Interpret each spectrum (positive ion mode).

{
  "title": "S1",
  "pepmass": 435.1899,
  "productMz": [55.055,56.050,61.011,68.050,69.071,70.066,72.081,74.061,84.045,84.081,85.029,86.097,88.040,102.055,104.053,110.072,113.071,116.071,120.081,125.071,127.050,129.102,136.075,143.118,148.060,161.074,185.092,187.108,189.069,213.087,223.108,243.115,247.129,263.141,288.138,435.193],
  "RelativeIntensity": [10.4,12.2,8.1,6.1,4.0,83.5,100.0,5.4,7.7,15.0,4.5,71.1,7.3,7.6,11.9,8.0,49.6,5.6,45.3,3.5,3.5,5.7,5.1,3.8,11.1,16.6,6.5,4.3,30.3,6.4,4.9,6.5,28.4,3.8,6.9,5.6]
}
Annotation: By mass alone: 120.081 C8H10N+, 116.071 C5H10NO2+, 113.071 C5H9N2O+, 102.055 C4H8NO2+, 88.040 C3H6NO2+, 86.097 C5H12N+, 84.081 C5H10N+, 84.045 C4H6NO+, 74.061 C3H8NO+, 72.081 C4H10N+, 70.066 C4H8N+, 68.050 C4H6N+, 56.050 C3H6N+, 55.055 C4H7+. Commonly read as 120.081 (phenylalanine immonium), 86.097 (leucine or isoleucine immonium), 84.081 (lysine or pipecolate immonium), though other structures fit. Candidate ion formulas, none certain: C17H31N4O7S+, score 0.12. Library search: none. Collision energy 27.5.

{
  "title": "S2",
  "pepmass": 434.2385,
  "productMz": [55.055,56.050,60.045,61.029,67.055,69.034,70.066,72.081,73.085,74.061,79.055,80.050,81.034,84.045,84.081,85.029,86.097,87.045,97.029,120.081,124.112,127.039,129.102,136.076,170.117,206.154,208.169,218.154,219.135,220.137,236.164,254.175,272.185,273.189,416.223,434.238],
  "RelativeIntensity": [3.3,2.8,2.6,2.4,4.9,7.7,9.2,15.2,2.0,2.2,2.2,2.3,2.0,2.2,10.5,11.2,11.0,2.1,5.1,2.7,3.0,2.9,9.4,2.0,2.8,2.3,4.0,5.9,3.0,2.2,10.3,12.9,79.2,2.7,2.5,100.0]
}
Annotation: C20H36NO9+; most likely C20H35NO9 as [M+H]+. No structure assigned. Collision energy 27.5.
Assigned peaks: 55.055 = C4H7+; 67.055 = C5H7+; 69.034 = C4H5O+; 70.066 = C4H8N+; 72.081 = C4H10N+; 84.081 = C5H10N+; 85.029 = C4H5O2+; 86.097 = C5H12N+; 97.029 = C5H5O2+; 208.169 = C13H22NO+; 218.154 = C14H20NO+; 236.164 = C14H22NO2+ (loss of C6H14O7); 254.175 = C14H24NO3+ (loss of C6H12O6); 272.185 = C14H26NO4+ (loss of C6H10O5); 434.238 = precursor

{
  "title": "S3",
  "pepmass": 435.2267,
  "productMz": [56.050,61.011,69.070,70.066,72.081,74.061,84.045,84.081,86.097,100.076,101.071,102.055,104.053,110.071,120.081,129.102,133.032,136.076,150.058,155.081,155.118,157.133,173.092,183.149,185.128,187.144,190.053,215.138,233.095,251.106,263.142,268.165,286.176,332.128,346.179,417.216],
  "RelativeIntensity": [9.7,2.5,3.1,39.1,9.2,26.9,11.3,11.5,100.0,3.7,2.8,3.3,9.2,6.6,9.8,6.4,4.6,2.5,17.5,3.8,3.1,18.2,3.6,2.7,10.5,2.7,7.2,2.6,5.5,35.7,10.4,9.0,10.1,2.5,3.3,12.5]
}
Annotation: C18H35N4O6S+; most likely C18H34N4O6S as [M+H]+. No structure assigned. Collision energy 27.5.
Assigned peaks: 56.050 = C3H6N+; 70.066 = C4H8N+; 72.081 = C4H10N+; 74.061 = C3H8NO+; 84.045 = C4H6NO+; 84.081 = C5H10N+; 86.097 = C5H12N+; 104.053 = C4H10NS+; 110.071 = C5H8N3+; 120.081 = C8H10N+; 129.102 = C6H13N2O+; 133.032 = C5H9O2S+; 150.058 = C5H12NO2S+; 157.133 = C8H17N2O+; 185.128 = C9H17N2O2+; 251.106 = C9H19N2O4S+ (loss of C9H16N2O2); 263.142 = C11H23N2O3S+ (loss of C7H12N2O3); 268.165 = C13H22N3O3+ (loss of C5H13NO3S); 286.176 = C13H24N3O4+ (loss of C5H11NO2S); 417.216 = C18H33N4O5S+ (loss of H2O)

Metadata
Source given for the study: Carica papaya
Instrument: Q Exactive
Study: Reference metabolome of Carica papaya, several tissues, redundant spectra removed
